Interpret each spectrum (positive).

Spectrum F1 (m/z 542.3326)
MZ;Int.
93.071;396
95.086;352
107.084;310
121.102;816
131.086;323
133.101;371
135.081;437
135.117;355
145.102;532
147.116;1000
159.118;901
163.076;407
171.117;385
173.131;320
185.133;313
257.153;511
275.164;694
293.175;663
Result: Tentative composition C28H48NO9+. (p = 0.78). It comes off at 2.7 min.
Ranked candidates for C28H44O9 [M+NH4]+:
0.13 CC=C(C)CC(C=C(C)C(O)C(C)C=C(C)C(O)C(C)C=CC(O)CC=CC(O)C(O)C(=O)O)C(=O)O
0.87 something else

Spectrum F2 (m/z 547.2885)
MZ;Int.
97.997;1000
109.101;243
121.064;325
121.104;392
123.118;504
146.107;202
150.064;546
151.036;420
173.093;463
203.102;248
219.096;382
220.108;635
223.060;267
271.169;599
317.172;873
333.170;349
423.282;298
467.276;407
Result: Ion C28H44NaO9+, likely [M+Na]+ of C28H44O9; structure open. A better scan would help confirm this. (p = 0.90). It comes off at 2.6 min.
Ranked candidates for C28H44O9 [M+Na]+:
0.32 CC=C(C)CC(C=C(C)C(O)C(C)C=C(C)C(O)C(C)C=CC(O)CC=CC(O)C(O)C(=O)O)C(=O)O
0.68 something else

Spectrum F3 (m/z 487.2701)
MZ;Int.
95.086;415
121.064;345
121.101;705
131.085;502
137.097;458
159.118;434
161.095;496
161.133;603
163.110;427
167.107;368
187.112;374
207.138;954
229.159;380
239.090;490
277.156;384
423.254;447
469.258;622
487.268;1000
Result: Precursor loses H2O to 469.258, CH2O2 + H2O to 423.254. Tentative composition C28H39O7+. (p = 0.83). It comes off at 2.6 min.
Ranked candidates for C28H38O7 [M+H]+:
0.05 Bongkrek acid, COC(CC=CC=CCCC=CCC(C)C=CC(=CC(=O)O)CC(=O)O)C(C)=CC=C(C)C(=O)O
0.04 Withalongolide A, CC1=C(CO)C(=O)OC(C(C)C2CCC3C4CC5OC56C(O)C=CC(=O)C6(CO)C4CCC23C)C1
0.03 CC1C(=O)OC2(CC(C)(O)C3C(CC4C5CC6OC67C(O)C=CC(=O)C7(C)C5CCC43C)O2)C1C
0.88 something else

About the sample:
Organism: Penicillium phoeniceum
Acquired on: 6545 Q-TOF LC/MS
Preparation in this study: Cultures grown 11 days at 25 C, extracted with methanol or diluted in acetonitrile, analysed by LC-MS on an Agilent 6545 Q-TOF.
This injection: time: 11 days; medium: CY90; strain: DTO 259-B9; extract: diluted in acetonitrile; genotype: wild type
Study: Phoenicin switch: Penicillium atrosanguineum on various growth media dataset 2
